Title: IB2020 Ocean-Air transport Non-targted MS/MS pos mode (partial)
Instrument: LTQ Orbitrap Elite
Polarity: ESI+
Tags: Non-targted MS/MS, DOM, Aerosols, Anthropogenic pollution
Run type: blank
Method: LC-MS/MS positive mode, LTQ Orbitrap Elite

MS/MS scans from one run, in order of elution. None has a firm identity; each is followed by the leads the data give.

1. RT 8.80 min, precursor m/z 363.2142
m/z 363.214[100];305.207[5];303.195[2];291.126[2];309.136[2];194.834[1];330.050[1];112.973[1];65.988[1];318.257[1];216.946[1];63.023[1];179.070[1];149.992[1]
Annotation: Best ion formula, uncertain: C19H32NaO5+. A better scan would help confirm this.

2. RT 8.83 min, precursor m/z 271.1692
m/z 271.170[100] (C18H23O2+ (precursor));243.174[58] (C17H23O+ (CO lost));240.233[8];90.874[7];120.891[6];186.130[6];181.972[5];68.070[5];69.037[5];66.095[5];110.090[5]
Annotation: Best ion formula, uncertain: C18H23O2+.
Candidates for C18H22O2 [M+H]+, with the chance of each: CC=CC(=O)c1c(C)ccc2c1C(C)(C=O)CC2(C)C (12%); something else (88%)

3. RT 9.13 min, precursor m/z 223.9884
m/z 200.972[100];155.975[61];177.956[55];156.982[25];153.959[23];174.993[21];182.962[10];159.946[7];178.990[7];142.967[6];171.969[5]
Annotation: Likely inorganic or metal-containing ion.
